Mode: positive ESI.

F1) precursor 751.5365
strong (>30%): 184.0730 [C5H15NO4P+] 579.5318 [C37H71O4+] 717.5854
weak (<5%): 124.9995 699.5758
What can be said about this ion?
Ion formula probably C42H76N2O7P+. Confidence 0.81. RT = 6.4 min

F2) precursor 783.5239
strong (>30%): 184.0731 [C5H15NO4P+]
medium (5-30%): 185.0759 781.0626
weak (<5%): 86.0978 124.9998 184.9601 496.3389 497.3419
What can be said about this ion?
Probably PC 34:6;O, C42H72NO9P, as [M+NH4]+. Confidence 0.74. RT = 6.4 min

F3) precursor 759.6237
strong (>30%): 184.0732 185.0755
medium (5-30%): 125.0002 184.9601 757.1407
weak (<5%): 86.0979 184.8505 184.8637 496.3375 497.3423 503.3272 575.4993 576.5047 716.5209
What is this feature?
Ion formula probably C43H86N2O6P+. The selected precursor is its M+2 isotope peak. Confidence 0.51. RT = 6.5 min

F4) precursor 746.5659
strong (>30%): 184.0738 [C5H15NO4P+] 746.5685 [precursor]
medium (5-30%): 731.6046
weak (<5%): 744.1769
Identity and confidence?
Ion C41H81NO8P+, likely [M+H]+ of C41H80NO8P; structure open. Confidence 0.88. RT = 6.6 min

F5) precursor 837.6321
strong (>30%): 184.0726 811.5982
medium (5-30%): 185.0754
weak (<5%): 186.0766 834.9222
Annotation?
Ion formula probably C44H90N2O10P+. RT = 6.9 min

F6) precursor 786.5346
strong (>30%): 184.0726 [C5H15NO4P+]
medium (5-30%): 124.9999 [C2H6O4P+] 184.9596 185.0653 185.1667 524.3687 [C26H55NO7P+] 784.0790
weak (<5%): 86.0976 184.8628 186.2325 187.0313 502.3263 506.3585 603.5298
What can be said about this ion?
Tentatively the lipid PC O-38:9 (C46H76NO7P, [M+H]+). Confidence 0.61. RT = 7.2 min

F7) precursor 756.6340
strong (>30%): 579.5323 [C37H71O4+]
medium (5-30%): 184.0723 720.5546 738.6210 [C44H84NO7+ loss of H2O]
weak (<5%): 236.2364 253.2516 296.2935 327.2890 576.5681 615.5590 [C37H75O6+]
What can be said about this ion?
Ion formula probably C44H86NO8+. This scan alone may not settle the call. Confidence 0.70. RT = 7.4 min

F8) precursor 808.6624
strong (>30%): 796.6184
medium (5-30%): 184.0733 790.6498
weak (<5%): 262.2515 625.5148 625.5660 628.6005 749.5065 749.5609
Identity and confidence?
Ion formula probably C48H90NO8+. Some main peaks are unassigned, so the spectrum may be mixed. RT = 7.5 min

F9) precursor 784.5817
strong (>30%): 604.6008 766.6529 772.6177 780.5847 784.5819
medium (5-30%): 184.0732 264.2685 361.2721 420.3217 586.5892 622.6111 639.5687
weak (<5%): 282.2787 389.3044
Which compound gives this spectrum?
Ion formula probably C44H83NO8P+. RT = 7.9 min

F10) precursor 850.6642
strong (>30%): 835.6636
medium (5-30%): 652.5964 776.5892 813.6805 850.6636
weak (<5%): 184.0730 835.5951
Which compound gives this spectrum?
Ion formula probably C50H93NO7P+. This scan alone may not settle the call. RT = 7.9 min

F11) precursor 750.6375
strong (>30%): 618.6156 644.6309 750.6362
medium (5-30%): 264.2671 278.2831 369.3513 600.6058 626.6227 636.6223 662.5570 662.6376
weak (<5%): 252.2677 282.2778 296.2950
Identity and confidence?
Candidate ion formulas, none certain: C49H84NO4+ (score 0.69, explains 85%). If C49H84NO4+: fragments: 626.6227 C43H80NO+, 618.6156 C41H80NO2+, 600.6058 C41H78NO+, 369.3513 C27H45+, 282.2778 C18H36NO+, 278.2831 C19H36N+, 264.2671 C18H34N+. RT = 8.7 min

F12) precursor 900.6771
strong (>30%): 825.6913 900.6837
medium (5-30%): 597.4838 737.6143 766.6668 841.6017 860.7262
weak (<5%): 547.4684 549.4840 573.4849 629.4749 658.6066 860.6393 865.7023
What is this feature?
Ion formula probably C52H96NNaO7P+. This scan alone may not settle the call. RT = 8.8 min

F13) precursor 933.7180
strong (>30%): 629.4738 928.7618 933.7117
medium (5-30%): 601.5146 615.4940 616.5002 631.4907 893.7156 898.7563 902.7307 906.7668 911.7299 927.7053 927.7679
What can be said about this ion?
Ion formula probably C57H98NaO8+. This ion alone may not settle the call. RT = 8.8 min

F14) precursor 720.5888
strong (>30%): 369.3495 [C27H45+] 696.5858
medium (5-30%): 716.6858 720.5927 [precursor]
weak (<5%): 147.1165 161.1313 175.1467 243.2090 259.2410 293.2099 311.2183 647.5740 679.5529 682.6228
What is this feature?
Likely CCCCCC(O)C=CC1C(=O)C=CC1CC=CCCCC(=O)OC1CCC2(C)C(=CCC3C2CCC2(C)C(C(C)CCCC(C)C)CCC32)C1 (C47H74O4, [M+NH4]+). Confidence 0.72. RT = 9.3 min.
Structure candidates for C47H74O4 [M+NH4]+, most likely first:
CCCCCC(O)C=CC1C(=O)C=CC1CC=CCCCC(=O)OC1CCC2(C)C(=CCC3C2CCC2(C)C(C(C)CCCC(C)C)CCC32)C1 0.72
something else 0.28

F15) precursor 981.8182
strong (>30%): 601.5140 [C34H69N2O6+] 613.4771 [C34H65N2O7+] 615.4902 877.7159 [C56H95NO6+•] 895.7289 [C56H97NO7+•] 912.7531
medium (5-30%): 277.2143 575.4988 [C32H67N2O6+] 577.5144 [C32H69N2O6+] 603.5312 621.4863 696.5894 759.5625 981.8069
Identity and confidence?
Ion formula probably C61H109N2O7+. This ion alone may not settle the call. Confidence 0.52. RT = 9.3 min

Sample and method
Sample origin: Homo sapiens
Sample metadata: material: plasma
Study: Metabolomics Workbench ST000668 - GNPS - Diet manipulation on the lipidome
